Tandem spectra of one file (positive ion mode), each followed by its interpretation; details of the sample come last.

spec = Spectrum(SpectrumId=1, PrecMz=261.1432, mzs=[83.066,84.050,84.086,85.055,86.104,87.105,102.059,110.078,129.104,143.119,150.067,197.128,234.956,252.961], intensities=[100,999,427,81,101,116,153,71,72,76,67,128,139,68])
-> The ion is C11H21N2O5+. A better scan would help confirm this. Much of the strong signal is not assigned to this ion. Retention 1.2 min.

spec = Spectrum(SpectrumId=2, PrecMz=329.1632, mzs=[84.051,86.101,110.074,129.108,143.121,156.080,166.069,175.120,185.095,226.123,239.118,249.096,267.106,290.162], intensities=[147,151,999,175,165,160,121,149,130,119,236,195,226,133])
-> By mass alone: 156.080 C11H10N+. No formula scored well. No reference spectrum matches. Retention 1.4 min.

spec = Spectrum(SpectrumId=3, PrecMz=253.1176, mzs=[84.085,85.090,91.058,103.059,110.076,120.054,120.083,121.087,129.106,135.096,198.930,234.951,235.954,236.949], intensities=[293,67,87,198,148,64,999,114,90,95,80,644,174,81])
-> Best ion formula, uncertain: C12H17N2O4+. A better scan would help confirm this. Much of the strong signal is not assigned to this ion. Retention 1.6 min.

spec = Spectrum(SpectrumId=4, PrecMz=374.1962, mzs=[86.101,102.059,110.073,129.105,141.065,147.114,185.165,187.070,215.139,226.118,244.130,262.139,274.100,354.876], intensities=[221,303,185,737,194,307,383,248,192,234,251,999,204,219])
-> No formula scored well. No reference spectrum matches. Retention 1.7 min.

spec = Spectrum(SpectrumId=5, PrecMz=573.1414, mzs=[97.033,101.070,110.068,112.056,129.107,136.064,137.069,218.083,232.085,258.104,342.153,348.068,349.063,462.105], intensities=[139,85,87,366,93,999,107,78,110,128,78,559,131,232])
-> [M+H]+ of C19H25N8O11P; a weak lead is Nc1ccn(C2OC(COP(=O)(O)OCC3OC(n4cnc5c(N)ncnc54)C(O)C3O)C(O)C2O)c(=O)n1 or something close to it. Confidence 0.51. Retention 1.7 min.
Fragment ions: 232.085 C8H15N3O3P+
Possible structures for C19H25N8O11P [M+H]+ (probability): CpA, Nc1ccn(C2OC(CO)C(OP(=O)(O)OCC3OC(n4cnc5c(N)ncnc54)C(O)C3O)C2O)c(=O)n1, p=0.26 | Nc1ccn(C2OC(COP(=O)(O)OC3C(CO)OC(n4cnc5c(N)ncnc54)C3O)C(O)C2O)c(=O)n1, p=0.18 | Nc1ccn(C2OC(CO)C(O)C2OP(=O)(O)OCC2OC(n3cnc4c(N)ncnc43)C(O)C2O)c(=O)n1, p=0.15 | Nc1ccn(C2OC(COP(=O)(O)OC3C(O)C(CO)OC3n3cnc4c(N)ncnc43)C(O)C2O)c(=O)n1, p=0.10 | Nc1ccn(C2OC(COP(=O)(O)OCC3OC(n4cnc5c(N)ncnc54)C(O)C3O)C(O)C2O)c(=O)n1, p=0.04 | other, p=0.27

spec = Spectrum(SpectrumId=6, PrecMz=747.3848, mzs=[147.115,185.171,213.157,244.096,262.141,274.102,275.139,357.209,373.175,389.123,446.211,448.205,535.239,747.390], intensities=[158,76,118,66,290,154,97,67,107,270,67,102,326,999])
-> Ion C31H55N8O13+, likely [M+H]+ of C31H54N8O13; structure open. A better scan would help confirm this. Confidence 0.72. Retention 1.7 min.
Fragment ions: 274.102 C8H14N6O5+• | 275.139 C15H19N2O3+ | 389.123 C20H21O8+ | 535.239 C24H39O13+ | 747.390 precursor
Possible structures for C31H54N8O13 [M+H]+ (probability): CC(C)CC(NC(=O)C(N)C(C)C)C(=O)NC(CO)C(=O)NCC(=O)NC(CCC(=O)O)C(=O)NC(CC(=O)O)C(=O)NC(CCCCN)C(=O)O, p=0.28 | CCC(C)C(NC(=O)C(N)C(C)C)C(=O)NC(CO)C(=O)NCC(=O)NC(CCC(=O)O)C(=O)NC(CC(=O)O)C(=O)NC(CCCCN)C(=O)O (in silico), p=0.06 | CC(C)CC(NC(=O)C(N)C(C)C)C(=O)NC(CO)C(=O)NC(C)C(=O)NC(CC(=O)O)C(=O)NC(CC(=O)O)C(=O)NC(CCCCN)C(=O)O, p=0.03 | other, p=0.63

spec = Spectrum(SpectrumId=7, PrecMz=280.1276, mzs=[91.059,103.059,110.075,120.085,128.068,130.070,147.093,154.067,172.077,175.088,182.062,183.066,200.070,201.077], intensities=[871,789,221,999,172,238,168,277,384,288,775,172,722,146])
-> The ion is C13H18N3O4+. A better scan would help confirm this. Much of the strong signal is not assigned to this ion. Retention 1.7 min.

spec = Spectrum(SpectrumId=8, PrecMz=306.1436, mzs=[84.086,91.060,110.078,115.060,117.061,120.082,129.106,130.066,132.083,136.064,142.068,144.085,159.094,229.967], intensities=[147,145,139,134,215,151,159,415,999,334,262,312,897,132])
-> By mass alone: 130.066 C9H8N+. Often a marker: 130.066 (indole methylene); isomers are possible. No formula scored well. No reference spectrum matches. Retention 1.8 min.

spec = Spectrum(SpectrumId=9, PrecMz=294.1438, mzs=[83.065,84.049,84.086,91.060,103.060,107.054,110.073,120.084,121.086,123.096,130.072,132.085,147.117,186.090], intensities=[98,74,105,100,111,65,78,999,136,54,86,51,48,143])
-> The ion is C14H20N3O4+. A better scan would help confirm this. Much of the strong signal is not assigned to this ion. Retention 2.0 min.

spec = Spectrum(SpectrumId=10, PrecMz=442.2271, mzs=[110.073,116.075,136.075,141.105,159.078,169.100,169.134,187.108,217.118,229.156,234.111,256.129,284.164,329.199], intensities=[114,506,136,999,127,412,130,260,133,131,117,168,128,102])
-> Best ion formula, uncertain: C19H32N5O7+. A better scan would help confirm this. Retention 2.0 min.

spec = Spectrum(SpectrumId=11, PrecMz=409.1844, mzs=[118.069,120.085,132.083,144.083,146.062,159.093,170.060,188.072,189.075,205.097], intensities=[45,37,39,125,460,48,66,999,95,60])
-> The ion is C22H25N4O4+. A better scan would help confirm this. Confidence 0.98. Retention 2.1 min.
Fragment ions: 170.060 C11H8NO+ | 188.072 C11H10NO2+ | 205.097 C11H13N2O2+
Possible structures (probability): Tryptophan, NC(Cc1c[nH]c2ccccc12)C(=O)O as [2M+H]+, p=0.30 | NCC(=O)NC(Cc1ccccc1)C(=O)NC(Cc1c[nH]c2ccccc12)C(=O)O as [M+H]+, p=0.05 | NC(Cc1ccccc1)C(=O)NCC(=O)NC(Cc1c[nH]c2ccccc12)C(=O)O as [M+H]+, p=0.03 | other, p=0.62

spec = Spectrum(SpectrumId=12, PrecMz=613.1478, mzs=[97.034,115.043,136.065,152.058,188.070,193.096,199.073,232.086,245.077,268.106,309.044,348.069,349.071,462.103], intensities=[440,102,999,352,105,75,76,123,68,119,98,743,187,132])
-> [M+H]+ of C20H25N10O11P; a weak lead is Nc1nc2c(ncn2C2OC(CO)C(O)C2OP(=O)(O)OCC2OC(n3cnc4c(N)ncnc43)C(O)C2O)c(=O)[nH]1 or something close to it. Likely class: Purine nucleotides. Confidence 0.50. Retention 2.2 min.
Fragment ions: 232.086 C8H15N3O3P+
Possible structures for C20H25N10O11P [M+H]+ (probability): Nc1nc2c(ncn2C2OC(COP(=O)(O)OC3C(CO)OC(n4cnc5c(N)ncnc54)C3O)C(O)C2O)c(=O)[nH]1, p=0.21 | Nc1nc2c(ncn2C2OC(CO)C(OP(=O)(O)OCC3OC(n4cnc5c(N)ncnc54)C(O)C3O)C2O)c(=O)[nH]1, p=0.19 | Nc1nc2c(ncn2C2OC(CO)C(O)C2OP(=O)(O)OCC2OC(n3cnc4c(N)ncnc43)C(O)C2O)c(=O)[nH]1, p=0.13 | COC1OC(n2cnc3c(=O)[nH]c(N)nc32)C(O)C1OP(=O)(O)OCC1OC(n2cnc3c(N)ncnc32)C(O)C1O, p=0.03 | other, p=0.44

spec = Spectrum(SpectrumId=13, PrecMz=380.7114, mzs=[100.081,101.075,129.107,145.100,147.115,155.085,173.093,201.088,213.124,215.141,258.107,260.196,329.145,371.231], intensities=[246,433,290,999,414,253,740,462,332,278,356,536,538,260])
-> By mass alone: 173.093 C7H13N2O3+. No formula scored well. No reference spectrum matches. Retention 2.3 min.

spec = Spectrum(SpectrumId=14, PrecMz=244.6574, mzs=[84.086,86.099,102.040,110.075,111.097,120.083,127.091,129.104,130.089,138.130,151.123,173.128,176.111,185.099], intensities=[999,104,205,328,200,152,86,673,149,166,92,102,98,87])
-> No formula scored well. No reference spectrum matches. Retention 2.4 min.

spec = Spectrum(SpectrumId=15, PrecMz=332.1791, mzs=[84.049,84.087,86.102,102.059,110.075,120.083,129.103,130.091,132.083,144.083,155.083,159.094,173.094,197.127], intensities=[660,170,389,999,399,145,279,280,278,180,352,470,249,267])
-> Best ion formula, uncertain: C14H26N3O6+. A better scan would help confirm this. Much of the strong signal is not assigned to this ion. Retention 2.4 min.

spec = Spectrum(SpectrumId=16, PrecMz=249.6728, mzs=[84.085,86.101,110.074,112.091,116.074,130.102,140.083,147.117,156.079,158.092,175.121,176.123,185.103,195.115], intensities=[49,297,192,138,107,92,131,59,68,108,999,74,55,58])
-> No formula scored well. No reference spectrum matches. Retention 2.5 min.

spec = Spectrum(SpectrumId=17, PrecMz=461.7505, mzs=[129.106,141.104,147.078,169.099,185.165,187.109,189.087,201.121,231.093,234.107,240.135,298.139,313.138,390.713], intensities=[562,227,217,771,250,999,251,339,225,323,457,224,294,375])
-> No formula scored well. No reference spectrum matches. Retention 2.5 min.

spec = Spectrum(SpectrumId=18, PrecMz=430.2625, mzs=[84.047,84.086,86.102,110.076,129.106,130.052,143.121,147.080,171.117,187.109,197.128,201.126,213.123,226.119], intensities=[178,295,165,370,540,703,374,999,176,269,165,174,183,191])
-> Ion C19H36N5O6+, likely [M+H]+ of C19H35N5O6; structure open. A better scan would help confirm this. Confidence 0.83. Retention 2.6 min.
Fragment ions: 130.052 C8H6N2+• | 147.080 C10H11O+ | 171.117 C13H15+ | 197.128 C10H17N2O2+ | 201.126 C12H15N3+• | 213.123 C10H17N2O3+ | 226.119 C10H16N3O3+

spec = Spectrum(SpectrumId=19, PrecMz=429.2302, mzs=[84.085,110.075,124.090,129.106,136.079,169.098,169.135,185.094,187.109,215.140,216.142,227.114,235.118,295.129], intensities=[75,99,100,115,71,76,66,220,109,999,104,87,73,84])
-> Best ion formula, uncertain: C19H33N4O7+. A better scan would help confirm this. Confidence 0.82. Retention 2.7 min.
Fragment ions: 169.098 C8H13N2O2+ | 169.135 C9H17N2O+ | 187.109 C8H15N2O3+ | 215.140 C10H19N2O3+ | 227.114 C9H15N4O3+ | 235.118 C10H19O6+ | 295.129 C14H19N2O5+

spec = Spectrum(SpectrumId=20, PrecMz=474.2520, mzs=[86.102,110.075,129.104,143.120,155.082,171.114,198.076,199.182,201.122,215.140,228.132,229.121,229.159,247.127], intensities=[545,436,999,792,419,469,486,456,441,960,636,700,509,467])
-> By mass alone: 155.082 C7H11N2O2+. No formula scored well. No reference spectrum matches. Retention 2.7 min.

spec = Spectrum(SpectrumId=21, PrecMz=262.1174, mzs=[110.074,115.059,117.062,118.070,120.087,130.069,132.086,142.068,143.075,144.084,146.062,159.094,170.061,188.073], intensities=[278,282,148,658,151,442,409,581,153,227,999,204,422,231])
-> The ion is C13H16N3O3+. A better scan would help confirm this. Much of the strong signal is not assigned to this ion. Retention 2.8 min.

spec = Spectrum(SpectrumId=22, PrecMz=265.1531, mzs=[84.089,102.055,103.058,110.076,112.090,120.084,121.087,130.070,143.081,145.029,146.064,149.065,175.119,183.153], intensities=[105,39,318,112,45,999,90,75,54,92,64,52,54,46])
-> Ion C14H21N2O3+, likely [M+H]+ of C14H20N2O3; structure open. Much of the strong signal is not assigned to this ion. Retention 2.8 min.

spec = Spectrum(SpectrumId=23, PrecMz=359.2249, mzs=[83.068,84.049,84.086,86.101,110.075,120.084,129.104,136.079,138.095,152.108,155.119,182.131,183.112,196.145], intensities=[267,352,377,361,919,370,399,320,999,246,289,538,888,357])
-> No formula scored well. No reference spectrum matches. Retention 2.9 min.

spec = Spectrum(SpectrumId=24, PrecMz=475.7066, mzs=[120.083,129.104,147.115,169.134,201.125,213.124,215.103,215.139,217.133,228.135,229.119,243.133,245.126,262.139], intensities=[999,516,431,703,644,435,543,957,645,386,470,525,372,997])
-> By mass alone: 169.134 C9H17N2O+. No formula scored well. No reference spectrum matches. Retention 2.9 min.

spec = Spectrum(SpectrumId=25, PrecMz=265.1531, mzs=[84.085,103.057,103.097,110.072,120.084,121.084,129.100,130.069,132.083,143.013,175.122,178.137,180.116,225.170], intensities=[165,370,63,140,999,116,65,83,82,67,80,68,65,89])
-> Ion C14H21N2O3+, likely [M+H]+ of C14H20N2O3; structure open. Much of the strong signal is not assigned to this ion. Retention 2.9 min.

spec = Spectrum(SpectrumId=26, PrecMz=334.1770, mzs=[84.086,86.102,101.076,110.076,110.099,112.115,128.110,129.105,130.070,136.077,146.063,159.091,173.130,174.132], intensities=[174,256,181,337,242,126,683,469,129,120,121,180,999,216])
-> Best ion formula, uncertain: C14H28N3O4S+. A better scan would help confirm this. Much of the strong signal is not assigned to this ion. Retention 2.9 min.

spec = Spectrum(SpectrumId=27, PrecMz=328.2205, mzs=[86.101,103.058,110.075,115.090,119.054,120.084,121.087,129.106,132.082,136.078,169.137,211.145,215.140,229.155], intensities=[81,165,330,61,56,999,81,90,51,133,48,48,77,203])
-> Best ion formula, uncertain: C16H30N3O4+. A better scan would help confirm this. Much of the strong signal is not assigned to this ion. Retention 3.0 min.

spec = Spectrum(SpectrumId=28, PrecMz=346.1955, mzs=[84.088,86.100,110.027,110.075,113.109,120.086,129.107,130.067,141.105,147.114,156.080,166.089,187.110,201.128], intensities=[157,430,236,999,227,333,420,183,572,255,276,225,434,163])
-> Best ion formula, uncertain: C15H28N3O6+. A better scan would help confirm this. Much of the strong signal is not assigned to this ion. Retention 3.0 min.

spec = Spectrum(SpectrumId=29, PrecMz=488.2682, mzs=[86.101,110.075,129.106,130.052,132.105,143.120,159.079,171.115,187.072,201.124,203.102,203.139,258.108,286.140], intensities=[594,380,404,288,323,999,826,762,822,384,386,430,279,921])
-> Ion C21H38N5O8+, likely [M+H]+ of C21H37N5O8; structure open. A better scan would help confirm this. Confidence 0.92. Retention 3.0 min.
Fragment ions: 130.052 C8H6N2+• | 159.079 C9H9N3+• | 187.072 C7H11N2O4+ | 201.124 C9H17N2O3+ | 203.139 C9H19N2O3+ | 258.108 C10H16N3O5+ | 286.140 C12H20N3O5+

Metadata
Organism or sample type: Mus musculus
MS platform: maXis 4G
Sample: treatment: PLT bile acid gavage; extract: methanol-water (7:3); material: duodenum
Title: Bile acids gavage experiment
MassIVE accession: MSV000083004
